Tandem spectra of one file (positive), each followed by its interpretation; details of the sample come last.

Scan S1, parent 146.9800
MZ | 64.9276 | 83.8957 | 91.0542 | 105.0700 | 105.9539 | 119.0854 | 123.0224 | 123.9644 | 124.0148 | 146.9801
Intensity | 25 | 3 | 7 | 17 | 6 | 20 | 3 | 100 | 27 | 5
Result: Reads as inorganic or metal-containing ion. A better scan would help confirm this. (p = 0.73). It comes off at 316 s.

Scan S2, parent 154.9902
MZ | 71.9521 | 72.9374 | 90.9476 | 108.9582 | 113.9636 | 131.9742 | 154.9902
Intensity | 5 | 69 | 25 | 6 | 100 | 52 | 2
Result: Reads as inorganic or metal-containing ion. (p = 0.80). It comes off at 307 s.

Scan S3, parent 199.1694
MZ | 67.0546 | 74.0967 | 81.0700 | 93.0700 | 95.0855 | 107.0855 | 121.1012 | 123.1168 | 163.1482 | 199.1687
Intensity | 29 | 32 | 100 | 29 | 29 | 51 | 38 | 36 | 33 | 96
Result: Precursor loses 2 H2O to 163.1482. Peaks explained: 121.1012 C9H13+, 107.0855 C8H11+, 81.0700 C6H9+. Ion C12H23O2+, likely [M+H]+ of C12H22O2; structure open. (p = 0.88). It comes off at 292 s.

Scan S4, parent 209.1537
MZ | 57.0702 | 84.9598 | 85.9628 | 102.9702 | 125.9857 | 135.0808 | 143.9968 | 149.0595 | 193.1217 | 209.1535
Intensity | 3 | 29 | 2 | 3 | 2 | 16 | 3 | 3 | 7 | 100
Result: Tentative composition C13H21O2+. It comes off at 306 s.

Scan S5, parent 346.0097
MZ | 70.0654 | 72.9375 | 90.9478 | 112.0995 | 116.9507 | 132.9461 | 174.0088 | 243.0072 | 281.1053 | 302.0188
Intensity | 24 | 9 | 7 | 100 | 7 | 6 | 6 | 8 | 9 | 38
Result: Precursor loses CO2 to 302.0188. By mass alone: 70.0654 C4H8N+. No confident formula. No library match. It comes off at 313 s.

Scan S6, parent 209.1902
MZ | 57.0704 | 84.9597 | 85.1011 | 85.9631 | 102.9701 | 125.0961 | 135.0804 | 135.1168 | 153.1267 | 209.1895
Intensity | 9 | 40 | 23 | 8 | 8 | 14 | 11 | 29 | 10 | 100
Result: Precursor loses C4H8 to 153.1267. Peaks explained: 135.1168 C10H15+, 125.0961 C8H13O+, 85.1011 C6H13+. Composition C14H25O+; not identified further. (p = 1.00). It comes off at 318 s.
Chance of each structure for C14H26O2 [M+H-H2O]+: 2,4,7,9-Tetramethyl-5-decyne-4,7-diol, CC(C)CC(C)(O)C#CC(C)(O)CC(C)C: 0.30; other: 0.70

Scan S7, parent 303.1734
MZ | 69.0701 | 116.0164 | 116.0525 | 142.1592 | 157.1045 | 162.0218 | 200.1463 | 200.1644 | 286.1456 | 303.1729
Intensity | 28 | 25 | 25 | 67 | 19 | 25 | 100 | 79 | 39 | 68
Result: Fragment formulas: 200.1644 C11H22NO2+, 200.1463 C11H22NS+, 142.1592 C9H20N+, 69.0701 C5H9+. Likely 2-[(2-octyl-1,3-thiazolidine-4-carbonyl)amino]acetic acid, CCCCCCCCC1NC(C(=O)NCC(=O)O)CS1 or a close isomer (C14H26N2O3S, [M+H]+). Likely class: Carboxylic acids and derivatives. (p = 0.72). It comes off at 288 s.
Chance of each structure for C14H26N2O3S [M+H]+: 2-[(2-octyl-1,3-thiazolidine-4-carbonyl)amino]acetic acid, CCCCCCCCC1NC(C(=O)NCC(=O)O)CS1: 0.72; other: 0.28

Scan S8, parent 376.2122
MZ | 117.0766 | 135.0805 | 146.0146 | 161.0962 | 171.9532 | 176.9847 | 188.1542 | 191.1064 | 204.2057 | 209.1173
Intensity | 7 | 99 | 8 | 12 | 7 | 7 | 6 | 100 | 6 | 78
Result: Fragment formulas: 209.1173 C12H17O3+, 191.1064 C12H15O2+, 161.0962 C11H13O+, 135.0805 C9H11O+. Likely Bisphenol A (2,3-dihydroxypropyl) glycidyl ether, CC(C)(c1ccc(OCC(O)CO)cc1)c1ccc(OCC2CO2)cc1 (C21H26O5, [M+NH4]+). Likely class: Benzene and substituted derivatives. (p = 0.88). It comes off at 295 s.
Chance of each structure for C21H26O5 [M+NH4]+: Bisphenol A (2,3-dihydroxypropyl) glycidyl ether, CC(C)(c1ccc(OCC(O)CO)cc1)c1ccc(OCC2CO2)cc1: 0.88; other: 0.12

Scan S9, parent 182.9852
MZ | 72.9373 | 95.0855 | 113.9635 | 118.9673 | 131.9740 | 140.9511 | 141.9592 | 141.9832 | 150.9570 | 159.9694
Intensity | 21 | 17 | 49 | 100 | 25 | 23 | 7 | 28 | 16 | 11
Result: Reads as inorganic or metal-containing ion. (p = 0.80). It comes off at 308 s.

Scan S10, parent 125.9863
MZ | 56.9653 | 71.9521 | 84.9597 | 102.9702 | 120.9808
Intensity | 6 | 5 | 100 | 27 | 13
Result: Reads as calcium adduct ion (CaC3H4NO2+). (p = 0.65). It comes off at 287 s.

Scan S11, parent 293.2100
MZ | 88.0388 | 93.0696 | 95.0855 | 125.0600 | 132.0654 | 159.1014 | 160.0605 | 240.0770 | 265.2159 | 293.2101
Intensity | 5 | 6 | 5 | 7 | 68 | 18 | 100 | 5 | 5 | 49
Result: By mass alone: 159.1014 C8H15O3+, 125.0600 C7H9O2+, 93.0696 C7H9+. No confident formula. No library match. It comes off at 328 s.

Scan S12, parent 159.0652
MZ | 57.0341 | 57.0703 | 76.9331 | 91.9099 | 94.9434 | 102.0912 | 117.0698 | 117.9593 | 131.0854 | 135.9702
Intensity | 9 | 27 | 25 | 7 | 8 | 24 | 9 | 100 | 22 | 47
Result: Reads as inorganic or metal-containing ion. A better scan would help confirm this. (p = 0.78). It comes off at 327 s.

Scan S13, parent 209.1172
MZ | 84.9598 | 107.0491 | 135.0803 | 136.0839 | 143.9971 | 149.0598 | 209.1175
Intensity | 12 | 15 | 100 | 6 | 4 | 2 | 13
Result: Composition C12H17O3+; not identified further. A better scan would help confirm this. (p = 0.97). It comes off at 302 s.

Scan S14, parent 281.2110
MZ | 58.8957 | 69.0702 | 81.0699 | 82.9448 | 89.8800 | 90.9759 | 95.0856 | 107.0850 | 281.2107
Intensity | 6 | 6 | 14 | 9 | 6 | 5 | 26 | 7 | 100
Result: Fragments: 95.0856 C7H11+, 81.0699 C6H9+. Tentative composition C17H29O3+. (p = 0.88). It comes off at 323 s.
Chance of each structure for C17H28O3 [M+H]+: 1,9-Caryolanediol 9-acetate, CC(=O)OC1CCC2(O)CC1(C)CCC1C2CC1(C)C: 0.39; COC1CC(C)(C)C2CCC3(C)CC12CCC3OC=O: 0.04; 17-methyl-1-oxacycloheptadec-5-ene-2,4-dione, CC1CCCCCCCCCCC=CC(=O)CC(=O)O1: 0.03; other: 0.54

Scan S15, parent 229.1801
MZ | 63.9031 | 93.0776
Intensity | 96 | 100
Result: Tentative composition C13H25O3+. A better scan would help confirm this. It comes off at 306 s.

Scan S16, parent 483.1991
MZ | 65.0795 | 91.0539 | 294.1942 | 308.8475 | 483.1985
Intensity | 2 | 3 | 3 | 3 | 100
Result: Composition C25H32NaO8+; not identified further. This ion alone may not settle the call. It comes off at 310 s.

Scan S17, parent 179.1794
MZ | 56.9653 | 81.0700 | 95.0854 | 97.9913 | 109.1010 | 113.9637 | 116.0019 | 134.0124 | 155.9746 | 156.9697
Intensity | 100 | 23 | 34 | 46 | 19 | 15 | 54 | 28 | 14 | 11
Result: Composition C13H23+; not identified further. Some main peaks are unassigned, so the spectrum may be mixed. It comes off at 331 s.

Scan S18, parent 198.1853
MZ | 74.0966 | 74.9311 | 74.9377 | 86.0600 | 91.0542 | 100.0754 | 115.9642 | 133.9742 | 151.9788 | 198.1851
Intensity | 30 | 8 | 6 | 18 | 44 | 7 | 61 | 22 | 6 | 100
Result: Fragments: 100.0754 C5H10NO+, 91.0542 C7H7+, 86.0600 C4H8NO+, 74.0966 C4H12N+. Tentative composition C12H24NO+. It comes off at 328 s.

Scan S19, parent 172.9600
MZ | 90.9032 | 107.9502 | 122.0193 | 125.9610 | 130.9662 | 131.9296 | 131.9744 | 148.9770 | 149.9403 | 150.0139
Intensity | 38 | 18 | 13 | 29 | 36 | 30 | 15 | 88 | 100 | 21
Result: Reads as inorganic or metal-containing ion. (p = 0.80). It comes off at 302 s.

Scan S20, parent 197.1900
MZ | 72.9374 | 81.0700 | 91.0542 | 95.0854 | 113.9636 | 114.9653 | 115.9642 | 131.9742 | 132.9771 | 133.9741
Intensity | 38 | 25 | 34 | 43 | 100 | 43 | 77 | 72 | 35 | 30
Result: Composition C13H25O+; not identified further. This ion alone may not settle the call. Some main peaks are unassigned, so the spectrum may be mixed. It comes off at 331 s.

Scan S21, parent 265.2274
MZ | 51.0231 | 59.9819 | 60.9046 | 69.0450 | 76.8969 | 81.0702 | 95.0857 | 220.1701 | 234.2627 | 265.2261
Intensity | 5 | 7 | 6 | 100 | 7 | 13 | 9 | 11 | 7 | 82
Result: Precursor loses C2H7N to 220.1701. Ion C16H29N2O+, likely [M+H]+ of C16H28N2O; structure open. (p = 0.88). It comes off at 288 s.
Chance of each structure for C16H28N2O [M+H]+: 1-imidazol-1-yltridecan-1-one, CCCCCCCCCCCCC(=O)n1ccnc1: 0.42; 1-cyclohexyl-2-imidazol-1-yl-4,4-dimethylpentan-3-ol, CC(C)(C)C(O)C(CC1CCCCC1)n1ccnc1: 0.05; other: 0.53

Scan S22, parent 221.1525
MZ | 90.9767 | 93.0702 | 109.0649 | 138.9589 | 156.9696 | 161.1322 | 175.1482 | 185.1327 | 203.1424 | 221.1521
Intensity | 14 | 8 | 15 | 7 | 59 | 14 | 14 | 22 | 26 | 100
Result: Precursor loses H2O to 203.1424, CH2O2 to 175.1482, C2H4O2 to 161.1322. Composition C14H21O2+; not identified further. (p = 0.99). It comes off at 292 s.
Chance of each structure for C14H20O2 [M+H]+: CC1=CC2OC3CCC(C)(C2CC1)C31CO1: 0.06; O=C1C2CC3CCCCC3(O2)C12CCCC2: 0.03; tricyclo[6.6.0.01,5]tetradecane-6,14-dione, O=C1CC2CCCCCC(=O)C23CCCC13: 0.03; other: 0.88

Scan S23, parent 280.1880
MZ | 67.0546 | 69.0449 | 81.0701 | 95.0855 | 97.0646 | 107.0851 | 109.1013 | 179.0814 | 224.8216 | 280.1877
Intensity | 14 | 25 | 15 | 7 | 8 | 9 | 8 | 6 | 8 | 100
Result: Ion C14H27NNaO3+, likely [M+Na]+ of C14H27NO3; structure open. This ion alone may not settle the call. (p = 0.81). It comes off at 308 s.

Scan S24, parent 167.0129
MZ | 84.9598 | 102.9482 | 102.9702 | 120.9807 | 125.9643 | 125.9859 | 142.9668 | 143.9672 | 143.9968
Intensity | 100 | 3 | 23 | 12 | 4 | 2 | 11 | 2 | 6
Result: Reads as inorganic or metal-containing ion. (p = 0.80). It comes off at 317 s.

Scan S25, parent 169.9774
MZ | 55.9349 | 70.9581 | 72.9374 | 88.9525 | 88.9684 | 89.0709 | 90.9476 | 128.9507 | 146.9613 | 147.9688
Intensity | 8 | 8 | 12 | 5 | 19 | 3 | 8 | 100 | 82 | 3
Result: Reads as inorganic or metal-containing ion. (p = 0.80). It comes off at 315 s.

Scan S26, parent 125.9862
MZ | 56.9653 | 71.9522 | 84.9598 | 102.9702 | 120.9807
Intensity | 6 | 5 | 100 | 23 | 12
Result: Reads as calcium adduct ion (CaC3H4NO2+). (p = 0.65). It comes off at 317 s.

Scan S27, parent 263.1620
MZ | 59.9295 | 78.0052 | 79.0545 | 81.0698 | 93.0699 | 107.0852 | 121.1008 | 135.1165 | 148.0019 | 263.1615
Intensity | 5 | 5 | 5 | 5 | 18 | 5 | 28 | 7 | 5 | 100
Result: Tentative composition C14H24NaO3+. (p = 0.53). It comes off at 305 s.

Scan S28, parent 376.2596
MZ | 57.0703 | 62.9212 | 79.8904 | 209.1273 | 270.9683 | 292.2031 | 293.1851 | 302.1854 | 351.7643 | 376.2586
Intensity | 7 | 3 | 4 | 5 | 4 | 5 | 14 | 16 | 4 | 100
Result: [M+H]+ of C21H33N3O3; best candidate, uncertain: CC(C)(C)C(=O)Nc1cc(NC(=O)C(C)(C)C)cc(NC(=O)C(C)(C)C)c1. A better scan would help confirm this. (p = 0.69). It comes off at 321 s.
Chance of each structure for C21H33N3O3 [M+H]+: CC(C)(C)C(=O)Nc1cc(NC(=O)C(C)(C)C)cc(NC(=O)C(C)(C)C)c1: 0.69; other: 0.31

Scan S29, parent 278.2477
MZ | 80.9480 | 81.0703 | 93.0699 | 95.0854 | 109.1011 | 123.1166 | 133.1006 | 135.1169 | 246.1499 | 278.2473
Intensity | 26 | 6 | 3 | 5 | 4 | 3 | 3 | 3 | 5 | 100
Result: Tentative composition C18H32NO+. A better scan would help confirm this. (p = 0.89). It comes off at 322 s.

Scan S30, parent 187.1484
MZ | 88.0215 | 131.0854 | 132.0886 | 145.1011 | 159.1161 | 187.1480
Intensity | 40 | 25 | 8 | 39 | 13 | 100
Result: Precursor loses C2H4 to 159.1161, C3H6 to 145.1011, C4H8 to 131.0854. Composition C14H19+; not identified further. (p = 1.00). It comes off at 307 s.

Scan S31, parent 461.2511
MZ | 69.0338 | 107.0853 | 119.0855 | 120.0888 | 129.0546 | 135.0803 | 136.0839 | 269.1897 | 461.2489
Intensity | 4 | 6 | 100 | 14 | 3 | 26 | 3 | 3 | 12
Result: Tentative composition C24H38NaO7+. A better scan would help confirm this. (p = 0.71). It comes off at 331 s.

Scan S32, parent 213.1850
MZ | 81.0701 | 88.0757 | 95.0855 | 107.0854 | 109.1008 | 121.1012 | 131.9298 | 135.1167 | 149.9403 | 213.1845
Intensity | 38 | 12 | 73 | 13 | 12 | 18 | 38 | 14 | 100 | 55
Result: Ion C13H25O2+, likely [M+H]+ of C13H24O2; structure open. (p = 0.88). It comes off at 321 s.

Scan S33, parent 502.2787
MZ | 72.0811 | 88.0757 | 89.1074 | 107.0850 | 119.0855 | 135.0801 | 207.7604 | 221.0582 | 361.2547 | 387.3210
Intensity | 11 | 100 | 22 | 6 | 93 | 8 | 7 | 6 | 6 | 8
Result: By mass alone: 119.0855 C9H11+, 89.1074 C4H13N2+, 88.0757 C4H10NO+. No confident formula. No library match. It comes off at 335 s.

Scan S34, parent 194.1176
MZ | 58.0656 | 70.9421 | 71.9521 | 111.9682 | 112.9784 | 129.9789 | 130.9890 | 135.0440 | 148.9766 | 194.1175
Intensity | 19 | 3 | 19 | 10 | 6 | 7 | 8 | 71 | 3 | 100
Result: Precursor loses C3H9N to 135.0440. Ion C11H16NO2+, likely [M]+ of C11H16NO2; structure open. (p = 0.81). It comes off at 313 s.
Chance of each structure for C11H16NO2 [M]+: (4-carboxyphenyl)methyl-trimethylazanium, C[N+](C)(C)Cc1ccc(C(=O)O)cc1: 0.48; (3-carboxyphenyl)methyl-trimethylazanium, C[N+](C)(C)Cc1cccc(C(=O)O)c1: 0.03; other: 0.49

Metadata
Organism: Homo sapiens
Instrument: Q Exactive
Preparation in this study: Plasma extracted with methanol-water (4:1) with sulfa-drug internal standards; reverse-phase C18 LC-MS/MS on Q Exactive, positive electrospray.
Clinical group: sleep deprivation
Extract: methanol-water (4:1)
Method: C18 positive mode Q Exactive
Material: blood plasma
Sampling clock time: 23:15
Time: Visit1
Title: ONR Primary - Human-Plasma
Tags: GNPS, metabolomics, sleep, humans
